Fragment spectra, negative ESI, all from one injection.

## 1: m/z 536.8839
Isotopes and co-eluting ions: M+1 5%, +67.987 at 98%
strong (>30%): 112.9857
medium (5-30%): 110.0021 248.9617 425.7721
Likely salt cluster ion: C8H8O16Na6K-. Retention time: 2.9 min. Collision energy 37.

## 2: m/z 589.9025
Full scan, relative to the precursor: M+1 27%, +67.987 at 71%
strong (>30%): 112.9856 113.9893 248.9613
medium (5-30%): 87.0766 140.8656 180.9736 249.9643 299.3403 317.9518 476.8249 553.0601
Likely inorganic or metal-containing ion. Retention time: 3.0 min. Collision energy 37.

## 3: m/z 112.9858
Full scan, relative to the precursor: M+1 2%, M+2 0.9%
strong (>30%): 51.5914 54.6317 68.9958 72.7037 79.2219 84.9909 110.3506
Losses from the precursor: CO to 84.9909, CO2 to 68.9958. Best ion formula, uncertain: C2F3O2-. May be an in-source fragment. Retention time: 3.0 min. Collision energy 37.

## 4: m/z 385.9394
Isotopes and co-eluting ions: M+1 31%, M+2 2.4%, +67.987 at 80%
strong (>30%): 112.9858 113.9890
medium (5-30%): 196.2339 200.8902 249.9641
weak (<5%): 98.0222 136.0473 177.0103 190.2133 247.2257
Likely inorganic or metal-containing ion. Retention time: 3.0 min. Collision energy 37.

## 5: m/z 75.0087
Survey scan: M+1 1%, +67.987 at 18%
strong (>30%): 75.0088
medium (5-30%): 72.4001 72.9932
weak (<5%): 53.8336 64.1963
Composition C2H3O3-; not identified further. This scan alone may not settle the call. Retention time: 3.0 min. Collision energy 37.

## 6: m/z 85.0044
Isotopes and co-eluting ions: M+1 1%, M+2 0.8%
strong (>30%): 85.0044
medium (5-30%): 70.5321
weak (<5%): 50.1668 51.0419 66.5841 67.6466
Composition C2HN2O2-; not identified further. This ion alone may not settle the call. Retention time: 3.0 min. Collision energy 37.

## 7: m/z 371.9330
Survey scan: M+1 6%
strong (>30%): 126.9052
Likely inorganic or metal-containing ion. Retention time: 3.1 min. Collision energy 37.

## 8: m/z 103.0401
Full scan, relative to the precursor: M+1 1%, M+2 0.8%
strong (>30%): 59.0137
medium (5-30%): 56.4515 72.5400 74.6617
Composition C4H7O3-; not identified further. This scan alone may not settle the call. Retention time: 3.1 min. Collision energy 37.

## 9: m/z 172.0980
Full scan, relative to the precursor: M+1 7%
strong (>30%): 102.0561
Likely formula C8H15NO3 ([M-H]-, ion C8H14NO3-). This scan alone may not settle the call. Retention time: 3.1 min. Collision energy 37.

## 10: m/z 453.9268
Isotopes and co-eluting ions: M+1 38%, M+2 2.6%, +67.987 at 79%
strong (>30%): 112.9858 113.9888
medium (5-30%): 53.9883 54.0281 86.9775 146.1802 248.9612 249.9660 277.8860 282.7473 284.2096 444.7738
Likely inorganic or metal-containing ion. Retention time: 3.1 min. Collision energy 37.

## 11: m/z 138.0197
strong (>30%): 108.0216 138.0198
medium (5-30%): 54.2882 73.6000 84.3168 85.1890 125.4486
Composition C6H4NO3-; not identified further. This scan alone may not settle the call. Retention time: 3.1 min. Collision energy 37.

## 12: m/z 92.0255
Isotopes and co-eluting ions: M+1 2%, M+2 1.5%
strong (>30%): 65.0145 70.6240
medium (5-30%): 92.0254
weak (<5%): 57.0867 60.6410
Losses from the precursor: HCN to 65.0145. Likely formula C4H3N3 ([M-H]-, ion C4H2N3-). Retention time: 3.1 min. Collision energy 37.

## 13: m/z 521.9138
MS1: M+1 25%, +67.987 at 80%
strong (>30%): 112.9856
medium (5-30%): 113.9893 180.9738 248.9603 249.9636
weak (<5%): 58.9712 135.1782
Likely inorganic or metal-containing ion. Retention time: 3.1 min. Collision energy 37.

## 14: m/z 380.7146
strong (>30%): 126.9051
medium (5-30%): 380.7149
Likely inorganic or metal-containing ion. This scan alone may not settle the call. Retention time: 3.1 min. Collision energy 37.

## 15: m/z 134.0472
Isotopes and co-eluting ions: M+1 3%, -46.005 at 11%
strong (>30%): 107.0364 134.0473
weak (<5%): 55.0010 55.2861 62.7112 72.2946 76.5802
Losses from the precursor: HCN to 107.0364. Composition C5H4N5-; not identified further. Retention time: 3.1 min. Collision energy 37.

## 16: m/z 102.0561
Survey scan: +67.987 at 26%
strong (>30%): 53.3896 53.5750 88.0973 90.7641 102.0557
Composition C4H8NO2-; not identified further. This scan alone may not settle the call. Much of the strong signal is not assigned to this ion. Retention time: 3.1 min. Collision energy 37.

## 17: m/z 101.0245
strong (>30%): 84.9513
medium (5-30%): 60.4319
Composition C4H5O3-; not identified further. This scan alone may not settle the call. The spectrum may be mixed. Retention time: 3.2 min. Collision energy 37.

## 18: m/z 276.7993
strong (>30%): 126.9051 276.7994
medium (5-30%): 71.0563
Likely inorganic or metal-containing ion. Retention time: 3.2 min. Collision energy 37.

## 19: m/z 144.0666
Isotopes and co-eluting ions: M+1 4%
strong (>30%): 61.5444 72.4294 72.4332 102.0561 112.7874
Losses from the precursor: C2H2O to 102.0561. Composition C6H10NO3-; not identified further. This scan alone may not settle the call. Much of the strong signal is not assigned to this ion. Retention time: 3.2 min. Collision energy 37.

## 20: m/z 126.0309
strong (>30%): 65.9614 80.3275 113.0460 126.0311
Best ion formula, uncertain: C4H4N3O2-. This ion alone may not settle the call. Much of the strong signal is not assigned to this ion. Retention time: 3.2 min. Collision energy 37.

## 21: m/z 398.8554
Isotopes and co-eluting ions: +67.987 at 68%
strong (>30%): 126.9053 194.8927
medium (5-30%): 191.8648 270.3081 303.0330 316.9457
Likely inorganic or metal-containing ion. Retention time: 3.3 min. Collision energy 37.

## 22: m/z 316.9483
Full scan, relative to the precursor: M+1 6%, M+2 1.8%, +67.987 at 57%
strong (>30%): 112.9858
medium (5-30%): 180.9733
Likely salt cluster ion: C5HO6F6Na2-. Retention time: 3.3 min. Collision energy 37.

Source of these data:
Source: Mus musculus
Mass spectrometer: Thermo Q Exactive Plus Orbitrap
Study design: Primary hepatocytes from GLS2 knockout and wild-type mice were compared after a glutamine-free period and 60 min of glutamine resupply. The aim was to find metabolite features altered by GLS2 loss and to test a retention time prediction model for identifying them.
Genotype: wild type
Material: primary hepatocytes
Time: 60 min after glutamine
Treatment: 5 mM glutamine resupply after glutamine-free medium
Sample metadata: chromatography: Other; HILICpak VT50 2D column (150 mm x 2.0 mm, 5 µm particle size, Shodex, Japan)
Data set: GLS2KO vs WT mouse hepatocytes
Accession: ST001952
